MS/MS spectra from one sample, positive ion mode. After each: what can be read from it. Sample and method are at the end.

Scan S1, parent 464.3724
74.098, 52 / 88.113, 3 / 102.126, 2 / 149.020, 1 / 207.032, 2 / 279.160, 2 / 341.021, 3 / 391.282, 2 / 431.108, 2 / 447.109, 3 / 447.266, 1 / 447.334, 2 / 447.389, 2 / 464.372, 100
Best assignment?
Tentative composition C28H50NO4+. This scan alone may not settle the call. tR 686 s.

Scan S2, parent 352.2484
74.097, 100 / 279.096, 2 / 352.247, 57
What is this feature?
Ion formula C20H34NO4+; adduct and structure open. This scan alone may not settle the call. tR 693 s.

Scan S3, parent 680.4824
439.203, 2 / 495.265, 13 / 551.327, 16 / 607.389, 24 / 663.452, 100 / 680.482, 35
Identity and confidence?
Likely Tris(2,4-di-tert-butylphenyl)phosphate, CC(C)(C)c1ccc(OP(=O)(Oc2ccc(C(C)(C)C)cc2C(C)(C)C)Oc2ccc(C(C)(C)C)cc2C(C)(C)C)c(C(C)(C)C)c1 or a close isomer (C42H63O4P, [M+NH4]+). Class: Organic phosphoric acids and derivatives. Confidence 0.75. tR 712 s.
Assigned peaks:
- 680.482 C42H67NO4P+ precursor
- 663.452 C42H64O4P+ (loss of NH3)
- 607.389 C38H56O4P+ (loss of C4H11N)
- 551.327 C34H48O4P+
- 495.265 C30H40O4P+
Candidates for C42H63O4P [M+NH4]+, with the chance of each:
- Tris(2,4-di-tert-butylphenyl)phosphate, CC(C)(C)c1ccc(OP(=O)(Oc2ccc(C(C)(C)C)cc2C(C)(C)C)Oc2ccc(C(C)(C)C)cc2C(C)(C)C)c(C(C)(C)C)c1: 0.36
- not listed: 0.64

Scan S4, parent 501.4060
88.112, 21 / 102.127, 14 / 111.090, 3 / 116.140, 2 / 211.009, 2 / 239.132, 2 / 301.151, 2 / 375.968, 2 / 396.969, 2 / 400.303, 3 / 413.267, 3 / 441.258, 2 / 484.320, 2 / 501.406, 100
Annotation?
Low-mass fragments fit 102.127 C6H16N+, 88.112 C5H14N+. tR 749 s.

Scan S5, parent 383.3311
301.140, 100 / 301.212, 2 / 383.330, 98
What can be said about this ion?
Tentative composition C27H43O+. This spectrum alone may not be enough to confirm it. tR 675 s.

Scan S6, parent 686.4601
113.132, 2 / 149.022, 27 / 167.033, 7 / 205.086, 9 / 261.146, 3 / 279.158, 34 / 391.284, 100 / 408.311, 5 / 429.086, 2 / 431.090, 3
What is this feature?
Tentative formulas, best first: C38H65NNaO8+ 0.11. tR 717 s.

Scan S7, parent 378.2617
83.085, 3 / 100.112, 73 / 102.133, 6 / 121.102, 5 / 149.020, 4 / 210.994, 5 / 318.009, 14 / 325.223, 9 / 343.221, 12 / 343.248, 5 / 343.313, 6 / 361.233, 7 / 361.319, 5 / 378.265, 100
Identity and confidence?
Tentative composition C22H36NO4+. This scan alone may not settle the call. Confidence 0.78. tR 685 s.
Assigned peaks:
- 378.265 C22H36NO4+ precursor
- 325.223 C18H31NO4+•
- 121.102 C9H13+
- 100.112 C6H14N+
- 83.085 C6H11+

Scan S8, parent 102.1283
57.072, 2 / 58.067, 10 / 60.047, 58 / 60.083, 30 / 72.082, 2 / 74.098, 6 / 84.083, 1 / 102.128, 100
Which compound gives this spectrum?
Tentative composition C6H16N+. tR 690 s.

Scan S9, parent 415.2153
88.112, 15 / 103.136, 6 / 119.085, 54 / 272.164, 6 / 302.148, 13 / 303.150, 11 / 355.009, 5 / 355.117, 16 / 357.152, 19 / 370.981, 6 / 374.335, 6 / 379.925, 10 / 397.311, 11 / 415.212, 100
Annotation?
Low-mass fragments fit 119.085 C9H11+, 88.112 C5H14N+. tR 680 s.

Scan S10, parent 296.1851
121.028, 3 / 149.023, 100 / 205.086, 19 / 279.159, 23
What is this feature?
Likely Dibutyl phthalate, CCCCOC(=O)c1ccccc1C(=O)OCCCC or a close isomer (C16H22O4, [M+NH4]+). Class: Benzene and substituted derivatives. Confidence 0.90. tR 730 s.
Assigned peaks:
- 279.159 C16H23O4+ (loss of NH3)
- 149.023 C8H5O3+
Candidates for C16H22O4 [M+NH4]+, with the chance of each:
- Dibutyl phthalate, CCCCOC(=O)c1ccccc1C(=O)OCCCC: 0.45
- Diisobutyl phthalate, CC(C)COC(=O)c1ccccc1C(=O)OCC(C)C: 0.03
- not listed: 0.52

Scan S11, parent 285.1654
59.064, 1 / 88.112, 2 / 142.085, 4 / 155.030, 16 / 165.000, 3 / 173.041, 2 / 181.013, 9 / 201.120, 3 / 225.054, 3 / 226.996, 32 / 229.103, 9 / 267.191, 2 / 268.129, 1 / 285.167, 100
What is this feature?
Neutral losses: C4H8 to 229.103. Low-mass fragments fit 88.112 C5H14N+. tR 748 s.

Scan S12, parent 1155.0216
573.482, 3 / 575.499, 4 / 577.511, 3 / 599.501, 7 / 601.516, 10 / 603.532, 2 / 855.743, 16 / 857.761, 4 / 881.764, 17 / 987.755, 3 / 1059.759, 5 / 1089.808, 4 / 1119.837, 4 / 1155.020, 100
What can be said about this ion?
Ion formula C73H136NO8+; adduct and structure open. tR 669 s.

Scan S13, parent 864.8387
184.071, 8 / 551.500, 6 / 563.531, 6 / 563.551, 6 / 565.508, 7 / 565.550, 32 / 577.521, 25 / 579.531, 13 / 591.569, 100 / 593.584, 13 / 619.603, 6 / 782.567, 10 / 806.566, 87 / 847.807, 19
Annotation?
Tentative composition C55H110NO5+. tR 671 s.

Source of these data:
Species: Mus musculus
Study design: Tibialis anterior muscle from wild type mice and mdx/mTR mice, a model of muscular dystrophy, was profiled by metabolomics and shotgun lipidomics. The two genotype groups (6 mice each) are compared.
Genotype: wild type
Method: positive mode
Material: tibialis anterior skeletal muscle
Title: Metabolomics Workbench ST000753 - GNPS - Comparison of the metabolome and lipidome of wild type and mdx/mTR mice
